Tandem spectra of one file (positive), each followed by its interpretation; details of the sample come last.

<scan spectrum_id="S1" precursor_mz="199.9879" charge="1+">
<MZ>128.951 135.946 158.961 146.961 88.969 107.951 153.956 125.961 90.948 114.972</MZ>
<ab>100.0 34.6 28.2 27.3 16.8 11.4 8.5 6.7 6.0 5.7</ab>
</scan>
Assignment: Likely inorganic or metal-containing ion. RT 6.0 min.

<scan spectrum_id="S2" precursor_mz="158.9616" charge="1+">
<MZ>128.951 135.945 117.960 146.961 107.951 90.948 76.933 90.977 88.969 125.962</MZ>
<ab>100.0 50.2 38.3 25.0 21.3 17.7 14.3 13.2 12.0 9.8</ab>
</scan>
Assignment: Likely inorganic or metal-containing ion. RT 6.0 min.

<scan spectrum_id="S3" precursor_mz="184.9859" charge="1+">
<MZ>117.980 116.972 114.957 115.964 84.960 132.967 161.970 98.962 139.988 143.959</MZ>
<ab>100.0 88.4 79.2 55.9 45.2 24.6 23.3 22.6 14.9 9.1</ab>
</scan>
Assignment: Likely inorganic or metal-containing ion. RT 6.2 min.

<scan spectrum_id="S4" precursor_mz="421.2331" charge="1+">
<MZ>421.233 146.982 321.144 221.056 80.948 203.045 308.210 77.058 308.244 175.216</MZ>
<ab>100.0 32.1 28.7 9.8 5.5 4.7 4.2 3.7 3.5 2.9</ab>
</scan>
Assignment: Likely Tri(butoxyethyl)phosphate, CCCCOCCOP(=O)(OCCOCCCC)OCCOCCCC (C18H39O7P, [M+Na]+). Class: Organic phosphoric acids and derivatives. A better scan would help confirm this. RT 6.4 min.
Structure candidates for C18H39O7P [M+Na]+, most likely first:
Tri(butoxyethyl)phosphate, CCCCOCCOP(=O)(OCCOCCCC)OCCOCCCC, p=0.71
tris[2-(2-methylpropoxy)ethyl] phosphate, CC(C)COCCOP(=O)(OCCOCC(C)C)OCCOCC(C)C, p=0.06
something else, p=0.23
Fragment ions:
421.233 C18H39NaO7P+ precursor
221.056 C6H15NaO5P+
203.045 C6H13NaO4P+
146.982 C2H5NaO4P+

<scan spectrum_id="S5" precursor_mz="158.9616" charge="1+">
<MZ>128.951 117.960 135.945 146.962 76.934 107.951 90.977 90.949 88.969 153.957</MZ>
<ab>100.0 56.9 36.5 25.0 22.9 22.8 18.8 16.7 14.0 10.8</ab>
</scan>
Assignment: Likely inorganic or metal-containing ion. RT 6.8 min.

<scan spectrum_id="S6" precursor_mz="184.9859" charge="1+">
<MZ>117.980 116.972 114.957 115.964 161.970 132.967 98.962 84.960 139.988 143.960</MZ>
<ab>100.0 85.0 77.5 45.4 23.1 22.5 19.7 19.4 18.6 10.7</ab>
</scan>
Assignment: Likely inorganic or metal-containing ion. RT 7.1 min.

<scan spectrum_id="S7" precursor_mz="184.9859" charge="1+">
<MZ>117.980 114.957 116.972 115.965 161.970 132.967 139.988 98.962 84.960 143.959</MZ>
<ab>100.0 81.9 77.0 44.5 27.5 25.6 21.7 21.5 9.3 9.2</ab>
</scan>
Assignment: Likely inorganic or metal-containing ion. RT 7.8 min.

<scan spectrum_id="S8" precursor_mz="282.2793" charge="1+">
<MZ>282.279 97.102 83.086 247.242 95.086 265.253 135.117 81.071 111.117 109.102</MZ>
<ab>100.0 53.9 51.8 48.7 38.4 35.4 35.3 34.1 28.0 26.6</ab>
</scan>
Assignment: Tentatively the lipid FA 18:1 amide (C18H35NO, [M+H]+). RT 8.3 min.
Fragment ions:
282.279 C18H36NO+ precursor
247.242 C18H31+ (H2O + NH3 lost)
135.117 C10H15+ (C8H21NO lost)
111.117 C8H15+ (C10H21NO lost)
109.102 C8H13+ (C10H23NO lost)
97.102 C7H13+ (C11H23NO lost)
95.086 C7H11+ (C11H25NO lost)
83.086 C6H11+ (C12H25NO lost)
81.071 C6H9+

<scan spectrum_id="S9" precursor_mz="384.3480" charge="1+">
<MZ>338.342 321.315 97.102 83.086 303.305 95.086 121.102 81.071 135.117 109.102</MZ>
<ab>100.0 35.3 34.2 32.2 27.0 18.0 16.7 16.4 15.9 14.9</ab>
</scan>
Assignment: Ion C23H46NO3+, likely [M+H]+ of C23H45NO3; structure open. RT 9.3 min.
Structure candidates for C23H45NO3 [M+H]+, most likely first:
23-amino-23-oxotricosanoic acid, NC(=O)CCCCCCCCCCCCCCCCCCCCCC(=O)O, p=0.14
something else, p=0.86
Fragment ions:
303.305 C22H39+ (CH7NO3 lost)
135.117 C10H15+
121.102 C9H13+
109.102 C8H13+
97.102 C7H13+
95.086 C7H11+
83.086 C6H11+
81.071 C6H9+

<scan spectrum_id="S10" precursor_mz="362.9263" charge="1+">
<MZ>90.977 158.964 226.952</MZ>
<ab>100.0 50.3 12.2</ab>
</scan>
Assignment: Reads as salt cluster ion (C5H5O10Na6+). RT 9.4 min.

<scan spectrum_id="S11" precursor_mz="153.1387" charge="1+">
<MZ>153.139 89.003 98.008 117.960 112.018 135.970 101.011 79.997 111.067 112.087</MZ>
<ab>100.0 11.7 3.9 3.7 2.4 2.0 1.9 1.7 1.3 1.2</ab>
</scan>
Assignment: No annotation. RT 9.5 min.

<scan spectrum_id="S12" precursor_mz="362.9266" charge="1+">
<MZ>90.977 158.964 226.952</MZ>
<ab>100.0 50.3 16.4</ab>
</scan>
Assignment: Reads as salt cluster ion (C5H5O10Na6+). RT 9.8 min.

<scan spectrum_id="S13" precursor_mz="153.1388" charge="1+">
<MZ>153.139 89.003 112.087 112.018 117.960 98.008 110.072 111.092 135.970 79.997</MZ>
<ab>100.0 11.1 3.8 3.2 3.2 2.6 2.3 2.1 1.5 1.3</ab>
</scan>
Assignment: Neutral losses: C3H6 to 111.092. Low-mass fragments fit 111.092 C6H11N2+. RT 9.9 min.

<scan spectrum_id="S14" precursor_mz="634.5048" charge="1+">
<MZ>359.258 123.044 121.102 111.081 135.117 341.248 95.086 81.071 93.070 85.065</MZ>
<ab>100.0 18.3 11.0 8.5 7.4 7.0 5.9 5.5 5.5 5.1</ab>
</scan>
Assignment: Low-mass fragments fit 135.117 C10H15+, 123.044 C7H7O2+, 121.102 C9H13+, 111.081 C7H11O+, 95.086 C7H11+, 93.070 C7H9+, 85.065 C5H9O+, 81.071 C6H9+. RT 10.0 min.

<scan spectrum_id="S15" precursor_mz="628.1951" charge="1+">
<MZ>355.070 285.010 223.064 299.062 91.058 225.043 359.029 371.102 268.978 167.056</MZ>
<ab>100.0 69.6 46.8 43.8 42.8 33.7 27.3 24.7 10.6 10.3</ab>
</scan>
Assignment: Likely siloxane background ion. RT 10.0 min.

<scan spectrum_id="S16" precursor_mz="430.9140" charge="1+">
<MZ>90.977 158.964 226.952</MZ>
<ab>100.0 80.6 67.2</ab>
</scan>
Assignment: Reads as salt cluster ion (C6H6O12Na7+). RT 10.0 min.

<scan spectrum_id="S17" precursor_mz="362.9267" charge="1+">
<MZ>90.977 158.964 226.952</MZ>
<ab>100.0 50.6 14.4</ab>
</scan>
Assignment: Reads as salt cluster ion (C5H5O10Na6+). RT 10.4 min.

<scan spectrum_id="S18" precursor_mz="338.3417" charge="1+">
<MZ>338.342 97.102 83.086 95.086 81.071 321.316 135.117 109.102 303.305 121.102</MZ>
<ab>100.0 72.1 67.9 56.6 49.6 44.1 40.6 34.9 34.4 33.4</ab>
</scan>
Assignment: Ion C22H44NO+, likely [M+H]+ of C22H43NO; structure open. RT 10.5 min.
Fragment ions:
338.342 C22H44NO+ precursor
321.316 C22H41O+ (NH3 lost)
303.305 C22H39+ (H2O + NH3 lost)
135.117 C10H15+
121.102 C9H13+
109.102 C8H13+
97.102 C7H13+
95.086 C7H11+
83.086 C6H11+
81.071 C6H9+

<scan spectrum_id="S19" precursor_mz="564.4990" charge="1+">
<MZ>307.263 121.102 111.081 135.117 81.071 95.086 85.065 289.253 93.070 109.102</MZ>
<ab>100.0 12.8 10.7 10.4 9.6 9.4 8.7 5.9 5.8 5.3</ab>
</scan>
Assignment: Ion C35H66NO4+, likely [M+NH4]+ of C35H62O4; structure open. RT 10.7 min.

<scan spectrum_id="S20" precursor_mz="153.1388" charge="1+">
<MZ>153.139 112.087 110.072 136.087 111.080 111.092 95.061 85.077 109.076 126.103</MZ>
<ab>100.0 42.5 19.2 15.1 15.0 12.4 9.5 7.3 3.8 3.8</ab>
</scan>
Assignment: Ion formula probably C9H17N2+. This spectrum alone may not be enough to confirm it. RT 10.7 min.

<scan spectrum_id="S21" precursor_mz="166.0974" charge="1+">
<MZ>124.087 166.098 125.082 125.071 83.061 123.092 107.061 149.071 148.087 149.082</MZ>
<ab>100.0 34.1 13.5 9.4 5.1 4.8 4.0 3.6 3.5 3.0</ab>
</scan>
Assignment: Ion C8H12N3O+, likely [M+H]+ of C8H11N3O; structure open. RT 10.8 min.
Structure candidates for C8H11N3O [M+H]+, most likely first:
N-(2,5-dimethylpyrimidin-4-yl)acetamide, CC(=O)Nc1nc(C)ncc1C (in silico), p=0.09
CC(=O)Nc1cnc(C)nc1C (in silico), p=0.04
CC(=O)Nc1nc(C)cnc1C (in silico), p=0.04
something else, p=0.83
Fragment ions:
166.098 C8H12N3O+ precursor
125.071 C6H9N2O+ (C2H3N lost)
124.087 C6H10N3+ (C2H2O lost)
123.092 C7H11N2+ (HNCO lost)
107.061 C6H7N2+ (C2H5NO lost)
83.061 C4H7N2+ (C4H5NO lost)

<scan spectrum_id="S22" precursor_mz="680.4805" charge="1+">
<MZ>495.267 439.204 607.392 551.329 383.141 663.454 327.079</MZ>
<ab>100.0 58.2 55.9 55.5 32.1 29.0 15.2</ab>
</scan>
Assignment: Likely Tris(2,4-di-tert-butylphenyl)phosphate, CC(C)(C)c1ccc(OP(=O)(Oc2ccc(C(C)(C)C)cc2C(C)(C)C)Oc2ccc(C(C)(C)C)cc2C(C)(C)C)c(C(C)(C)C)c1 (C42H63O4P, [M+NH4]+). Class: Organic phosphoric acids and derivatives. RT 10.9 min.
Structure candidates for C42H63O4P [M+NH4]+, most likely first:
Tris(2,4-di-tert-butylphenyl)phosphate, CC(C)(C)c1ccc(OP(=O)(Oc2ccc(C(C)(C)C)cc2C(C)(C)C)Oc2ccc(C(C)(C)C)cc2C(C)(C)C)c(C(C)(C)C)c1, p=0.84
something else, p=0.16
Fragment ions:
607.392 C38H56O4P+ (C4H11N lost)
495.267 C30H40O4P+ (C12H27N lost)
383.141 C22H24O4P+
327.079 C18H16O4P+

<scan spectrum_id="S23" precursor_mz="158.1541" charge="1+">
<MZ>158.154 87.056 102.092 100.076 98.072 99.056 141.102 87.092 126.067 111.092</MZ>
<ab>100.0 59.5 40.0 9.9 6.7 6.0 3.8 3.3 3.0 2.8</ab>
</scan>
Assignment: Ion formula probably C9H20NO+. This spectrum alone may not be enough to confirm it. RT 11.1 min.

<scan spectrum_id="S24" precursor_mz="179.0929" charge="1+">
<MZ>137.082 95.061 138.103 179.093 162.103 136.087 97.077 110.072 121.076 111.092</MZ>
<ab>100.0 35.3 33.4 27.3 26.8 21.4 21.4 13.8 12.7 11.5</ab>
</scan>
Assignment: Ion C8H11N4O+, likely [M+H]+ of C8H10N4O; structure open. RT 11.1 min.
Fragment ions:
179.093 C8H11N4O+ precursor
137.082 C6H9N4+ (C2H2O lost)
136.087 C7H10N3+ (HNCO lost)
121.076 C7H9N2+ (CH2N2O lost)
111.092 C6H11N2+ (C2N2O lost)
110.072 C5H8N3+ (C3H3NO lost)
97.077 C5H9N2+ (C3H2N2O lost)
95.061 C5H7N2+ (C3H4N2O lost)

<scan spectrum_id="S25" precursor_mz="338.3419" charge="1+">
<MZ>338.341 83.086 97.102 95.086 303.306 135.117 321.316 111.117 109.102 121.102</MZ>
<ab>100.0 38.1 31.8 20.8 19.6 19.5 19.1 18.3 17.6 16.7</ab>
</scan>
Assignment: Ion C22H44NO+, likely [M+H]+ of C22H43NO; structure open. RT 11.1 min.
Fragment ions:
338.341 C22H44NO+ precursor
321.316 C22H41O+ (NH3 lost)
303.306 C22H39+ (H2O + NH3 lost)
135.117 C10H15+
121.102 C9H13+
111.117 C8H15+
109.102 C8H13+
97.102 C7H13+
95.086 C7H11+
83.086 C6H11+

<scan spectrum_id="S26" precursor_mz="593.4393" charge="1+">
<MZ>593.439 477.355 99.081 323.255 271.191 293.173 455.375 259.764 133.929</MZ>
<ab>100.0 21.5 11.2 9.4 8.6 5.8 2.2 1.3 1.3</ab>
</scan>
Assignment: Ion formula C33H62NaO7+; adduct and structure open. Another ion of the same compound would help confirm this. RT 11.2 min.

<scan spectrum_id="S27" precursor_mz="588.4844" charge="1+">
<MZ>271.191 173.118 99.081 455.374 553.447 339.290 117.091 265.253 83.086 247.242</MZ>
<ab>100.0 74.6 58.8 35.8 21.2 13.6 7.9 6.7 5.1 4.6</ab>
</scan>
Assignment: Ion formula C33H66NO7+; adduct and structure open. RT 11.2 min.
Fragment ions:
553.447 C33H61O6+ (H2O + NH3 lost)
455.374 C27H51O5+ (C6H15NO2 lost)
339.290 C21H39O3+
265.253 C18H33O+
247.242 C18H31+
173.118 C9H17O3+
117.091 C6H13O2+
99.081 C6H11O+
83.086 C6H11+

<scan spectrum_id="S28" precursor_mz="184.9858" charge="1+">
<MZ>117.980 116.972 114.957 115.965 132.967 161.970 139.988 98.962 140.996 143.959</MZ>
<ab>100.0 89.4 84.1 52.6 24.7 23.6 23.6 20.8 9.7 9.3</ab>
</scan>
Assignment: Likely inorganic or metal-containing ion. RT 11.3 min.

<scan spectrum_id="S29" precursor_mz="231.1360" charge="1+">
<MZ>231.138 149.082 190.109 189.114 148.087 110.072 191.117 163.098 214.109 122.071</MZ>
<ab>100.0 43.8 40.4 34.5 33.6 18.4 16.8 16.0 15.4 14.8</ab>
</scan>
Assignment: Ion formula probably C11H15N6+. Another ion of the same compound would help confirm this. RT 11.3 min.
Fragment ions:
231.138 C11H15N6+ precursor
214.109 C11H12N5+ (NH3 lost)
191.117 C9H13N5+•
190.109 C9H12N5+ (C2H3N lost)
189.114 C10H13N4+ (CH2N2 lost)
163.098 C8H11N4+ (C3H4N2 lost)
149.082 C7H9N4+ (C4H6N2 lost)
148.087 C8H10N3+ (C3H5N3 lost)
122.071 C6H8N3+ (C5H7N3 lost)
110.072 C5H8N3+ (C6H7N3 lost)

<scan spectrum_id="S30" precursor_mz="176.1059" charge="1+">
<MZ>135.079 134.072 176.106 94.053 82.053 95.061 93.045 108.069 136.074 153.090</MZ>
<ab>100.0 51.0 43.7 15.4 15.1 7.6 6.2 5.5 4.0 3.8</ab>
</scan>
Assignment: Low-mass fragments fit 134.072 C7H8N3+. RT 11.4 min.

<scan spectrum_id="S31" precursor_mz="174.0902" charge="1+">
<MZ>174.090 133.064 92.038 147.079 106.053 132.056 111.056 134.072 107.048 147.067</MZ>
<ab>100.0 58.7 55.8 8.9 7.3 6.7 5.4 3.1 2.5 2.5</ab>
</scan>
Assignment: Neutral losses: HCN to 147.079. Low-mass fragments fit 134.072 C7H8N3+, 132.056 C7H6N3+. RT 11.4 min.

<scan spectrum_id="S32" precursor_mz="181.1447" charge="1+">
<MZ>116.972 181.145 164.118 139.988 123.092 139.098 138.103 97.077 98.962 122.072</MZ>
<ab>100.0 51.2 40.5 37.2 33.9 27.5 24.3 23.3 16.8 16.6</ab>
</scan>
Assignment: Ion formula C9H17N4+; adduct and structure open. RT 11.5 min.
Fragment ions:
181.145 C9H17N4+ precursor
164.118 C9H14N3+ (NH3 lost)
139.098 C6H11N4+ (C3H6 lost)
138.103 C7H12N3+ (C2H5N lost)
123.092 C7H11N2+ (C2H6N2 lost)
122.072 C6H8N3+ (C3H9N lost)
97.077 C5H9N2+ (C4H8N2 lost)

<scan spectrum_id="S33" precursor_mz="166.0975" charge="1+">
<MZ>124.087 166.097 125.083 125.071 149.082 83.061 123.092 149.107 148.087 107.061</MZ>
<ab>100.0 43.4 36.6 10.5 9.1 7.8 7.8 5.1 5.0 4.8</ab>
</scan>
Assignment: Ion C8H12N3O+, likely [M+H]+ of C8H11N3O; structure open. RT 11.7 min.
Structure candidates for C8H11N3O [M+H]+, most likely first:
N-(2,5-dimethylpyrimidin-4-yl)acetamide, CC(=O)Nc1nc(C)ncc1C (in silico), p=0.09
CC(=O)Nc1cnc(C)nc1C (in silico), p=0.04
CC(=O)Nc1nc(C)cnc1C (in silico), p=0.04
something else, p=0.83
Fragment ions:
166.097 C8H12N3O+ precursor
148.087 C8H10N3+ (H2O lost)
125.071 C6H9N2O+ (C2H3N lost)
124.087 C6H10N3+ (C2H2O lost)
123.092 C7H11N2+ (HNCO lost)
107.061 C6H7N2+ (C2H5NO lost)
83.061 C4H7N2+ (C4H5NO lost)

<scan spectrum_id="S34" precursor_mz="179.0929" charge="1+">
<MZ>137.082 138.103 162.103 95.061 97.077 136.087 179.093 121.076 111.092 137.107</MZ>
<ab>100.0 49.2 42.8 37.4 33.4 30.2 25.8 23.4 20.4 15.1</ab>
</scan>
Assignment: Ion C8H11N4O+, likely [M+H]+ of C8H10N4O; structure open. RT 11.9 min.
Fragment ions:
179.093 C8H11N4O+ precursor
137.082 C6H9N4+ (C2H2O lost)
136.087 C7H10N3+ (HNCO lost)
121.076 C7H9N2+ (CH2N2O lost)
111.092 C6H11N2+ (C2N2O lost)
97.077 C5H9N2+ (C3H2N2O lost)
95.061 C5H7N2+ (C3H4N2O lost)

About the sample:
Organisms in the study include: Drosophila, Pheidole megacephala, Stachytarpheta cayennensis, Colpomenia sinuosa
MS platform: Q Exactive
Latitude and longitude as deposited: 21.62 N, 158.02 W
Extract: methanol-water (4:1)
Material: insect
Method: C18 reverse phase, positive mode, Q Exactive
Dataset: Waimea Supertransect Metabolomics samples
